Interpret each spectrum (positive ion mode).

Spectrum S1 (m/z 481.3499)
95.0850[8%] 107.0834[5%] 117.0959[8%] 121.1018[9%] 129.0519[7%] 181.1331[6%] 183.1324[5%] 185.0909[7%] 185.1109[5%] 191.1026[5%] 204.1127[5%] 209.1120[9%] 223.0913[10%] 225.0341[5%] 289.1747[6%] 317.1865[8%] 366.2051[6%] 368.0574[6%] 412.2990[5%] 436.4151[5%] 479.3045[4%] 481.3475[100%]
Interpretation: Ion formula probably C26H50NaO6+. This ion alone may not settle the call. Elutes at 7.9 min.

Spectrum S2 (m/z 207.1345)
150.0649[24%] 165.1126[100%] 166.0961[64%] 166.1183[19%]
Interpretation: Ion formula probably C9H15N6+. Estimated probability 0.69. Elutes at 8.0 min.
Assigned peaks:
- m/z 165.1126 C8H13N4+
- m/z 166.0961 C6H10N6+•
Possible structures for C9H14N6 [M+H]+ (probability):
- 0.30 2-N,2-N-bis(prop-2-enyl)-1,3,5-triazine-2,4,6-triamine, C=CCN(CC=C)c1nc(N)nc(N)n1
- 0.70 something else

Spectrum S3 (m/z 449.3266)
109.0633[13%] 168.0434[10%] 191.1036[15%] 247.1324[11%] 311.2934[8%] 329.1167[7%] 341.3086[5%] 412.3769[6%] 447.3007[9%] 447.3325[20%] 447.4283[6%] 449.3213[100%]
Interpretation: Ion formula probably C25H46NaO5+. This ion alone may not settle the call. Elutes at 8.1 min.

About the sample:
Species: Homo sapiens
MS platform: maXis
Preparation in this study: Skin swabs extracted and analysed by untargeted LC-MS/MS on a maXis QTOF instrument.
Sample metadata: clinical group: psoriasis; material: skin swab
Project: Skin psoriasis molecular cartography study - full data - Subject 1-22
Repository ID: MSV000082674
